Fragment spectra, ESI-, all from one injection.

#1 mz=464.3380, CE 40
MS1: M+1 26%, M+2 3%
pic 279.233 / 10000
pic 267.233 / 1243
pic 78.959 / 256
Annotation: Best ion formula, uncertain: C27H46NO5-. Estimated probability 0.88. Retention time: 9.8 min.
Annotated peaks: m/z 267.233 C17H31O2- loss of C10H15NO3 | m/z 279.233 C18H31O2- loss of C9H15NO3

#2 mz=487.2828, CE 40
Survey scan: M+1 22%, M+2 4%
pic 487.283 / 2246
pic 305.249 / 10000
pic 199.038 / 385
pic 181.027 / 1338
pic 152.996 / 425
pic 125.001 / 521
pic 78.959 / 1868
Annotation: [M-H]- of C25H45O7P; a weak lead is CCCCCC=CCC=CCC=CCCCCCCC(=O)OCC(O)COP(=O)(O)OCC or something close to it. Class: Glycerophospholipids. Estimated probability 0.50. Retention time: 9.8 min.
Possible structures for C25H45O7P [M-H]- (probability): CCCCCC=CCC=CCC=CCCCCCCC(=O)OCC(O)COP(=O)(O)OCC (50%) | not listed (50%)
Annotated peaks: m/z 78.959 O3P- | m/z 125.001 C2H6O4P- | m/z 152.996 C3H6O5P- | m/z 181.027 C5H10O5P- | m/z 305.249 C20H33O2- loss of C5H11O5P | m/z 487.283 C25H44O7P- (precursor)

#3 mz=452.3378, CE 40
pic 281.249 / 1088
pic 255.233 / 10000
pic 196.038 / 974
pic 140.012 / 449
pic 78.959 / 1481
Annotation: Ranked ion formulas (unconfirmed): C26H46NO5- (score 0.88, explains 75%). Under C26H46NO5-: peaks explained: 281.249 C18H33O2-, 255.233 C16H31O2-. The spectrum may be mixed. Retention time: 9.9 min.

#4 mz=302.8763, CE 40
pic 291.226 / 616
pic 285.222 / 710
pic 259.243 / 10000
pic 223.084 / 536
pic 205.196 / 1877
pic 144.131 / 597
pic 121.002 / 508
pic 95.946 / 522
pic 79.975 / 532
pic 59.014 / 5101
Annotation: Reads as multiply charged ion. This ion alone may not settle the call. Estimated probability 0.90. The spectrum may be mixed. Retention time: 10.0 min.

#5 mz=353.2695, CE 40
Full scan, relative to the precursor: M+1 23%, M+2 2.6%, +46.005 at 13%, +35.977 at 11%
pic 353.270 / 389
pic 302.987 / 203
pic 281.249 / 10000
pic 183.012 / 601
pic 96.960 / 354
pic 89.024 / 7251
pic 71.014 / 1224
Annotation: A weak lead: FA 18:1 ester of lactic acid, C21H38O4, [M-H]-. Estimated probability 0.60. Retention time: 10.0 min.
Annotated peaks: m/z 71.014 C3H3O2- | m/z 89.024 C3H5O3- | m/z 281.249 C18H33O2- loss of C3H4O2 | m/z 353.270 C21H37O4- (precursor)

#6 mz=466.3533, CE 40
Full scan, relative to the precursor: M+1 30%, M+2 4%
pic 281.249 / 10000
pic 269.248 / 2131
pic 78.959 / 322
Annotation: Best ion formula, uncertain: C27H48NO5-. Estimated probability 0.54. Retention time: 10.0 min.
Annotated peaks: m/z 269.248 C17H33O2- loss of C10H15NO3 | m/z 281.249 C18H33O2- loss of C9H15NO3

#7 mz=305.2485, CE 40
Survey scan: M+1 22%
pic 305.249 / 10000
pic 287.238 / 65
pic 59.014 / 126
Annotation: Ion C20H33O2-, likely [M-H]- of C20H34O2; structure open. Estimated probability 0.86. Retention time: 10.1 min.
Annotated peaks: m/z 59.014 C2H3O2- | m/z 287.238 C20H31O- loss of H2O | m/z 305.249 C20H33O2- (precursor)

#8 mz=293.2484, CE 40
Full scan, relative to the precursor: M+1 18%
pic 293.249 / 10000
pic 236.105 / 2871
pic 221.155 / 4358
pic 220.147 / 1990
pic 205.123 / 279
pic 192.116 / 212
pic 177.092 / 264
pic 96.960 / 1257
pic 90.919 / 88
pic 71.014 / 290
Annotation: Best ion formula, uncertain: C19H33O2-. Retention time: 10.2 min.

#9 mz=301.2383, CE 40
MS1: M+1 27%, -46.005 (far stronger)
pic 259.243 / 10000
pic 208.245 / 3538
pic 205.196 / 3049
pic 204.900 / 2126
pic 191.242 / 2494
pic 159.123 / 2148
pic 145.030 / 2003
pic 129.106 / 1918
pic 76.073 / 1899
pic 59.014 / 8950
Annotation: Best ion formula, uncertain: C17H33O4-. Much of the strong signal is not assigned to this ion. Retention time: 10.2 min.

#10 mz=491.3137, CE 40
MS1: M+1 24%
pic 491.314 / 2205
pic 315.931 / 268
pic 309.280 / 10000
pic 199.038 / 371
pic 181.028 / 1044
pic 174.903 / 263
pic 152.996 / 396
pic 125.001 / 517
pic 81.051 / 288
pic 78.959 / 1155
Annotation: Ion C25H48O7P-, likely [M-H]- of C25H49O7P; structure open. Estimated probability 0.90. Retention time: 10.3 min.
Possible structures for C25H49O7P [M-H]- (probability): CCCCCCCCC=CCCCCCCCCCC(=O)OCC(O)COP(=O)(O)OCC (in silico) (12%) | CCOP(=O)(O)OCC(O)COC(=O)C=C(C)CCCC(C)CCCC(C)CCCC(C)C (in silico) (4%) | not listed (84%)
Annotated peaks: m/z 78.959 O3P- | m/z 125.001 C2H6O4P- | m/z 181.028 C5H10O5P- | m/z 309.280 C20H37O2- loss of C5H11O5P | m/z 491.314 C25H48O7P- (precursor)

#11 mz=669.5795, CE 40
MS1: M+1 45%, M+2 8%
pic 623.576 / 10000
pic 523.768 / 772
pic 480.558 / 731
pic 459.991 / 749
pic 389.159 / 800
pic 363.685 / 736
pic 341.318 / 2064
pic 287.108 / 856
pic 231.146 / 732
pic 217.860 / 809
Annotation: Best ion formula, uncertain: C39H77N2O6-. Class: Fatty Acyls. Estimated probability 0.80. Retention time: 10.5 min.
Annotated peaks: m/z 341.318 C20H41N2O2- | m/z 623.576 C38H75N2O4- loss of CH2O2

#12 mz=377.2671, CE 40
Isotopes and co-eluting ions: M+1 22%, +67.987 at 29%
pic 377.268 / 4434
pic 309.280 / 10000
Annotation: Best ion formula, uncertain: C21H38NaO4-. This ion alone may not settle the call. Estimated probability 0.80. Retention time: 10.8 min.
Annotated peaks: m/z 309.280 C20H37O2- loss of CHNaO2 | m/z 377.268 C21H38NaO4- (precursor)

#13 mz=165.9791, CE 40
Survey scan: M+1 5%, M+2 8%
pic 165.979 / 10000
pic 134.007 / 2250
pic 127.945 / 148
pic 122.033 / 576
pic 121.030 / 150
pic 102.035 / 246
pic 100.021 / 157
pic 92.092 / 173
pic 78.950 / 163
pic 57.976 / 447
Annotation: Ranked ion formulas (unconfirmed): C7H4NS2- (score 0.83, explains 43%). The first would be C7H5NS2 as [M-H]-. Under C7H4NS2-: peaks explained: 134.007 C7H4NS-, 102.035 C7H4N-, 57.976 CNS-. Retention time: 12.2 min.

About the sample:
Sample origin: Mus musculus
MS platform: Thermo Q Exactive HF hybrid Orbitrap
Run details: genotype: wild type; time: 2 days; treatment: cold exposure 4 C; material: brown adipose tissue; method: negative mode, BEH C18
Title: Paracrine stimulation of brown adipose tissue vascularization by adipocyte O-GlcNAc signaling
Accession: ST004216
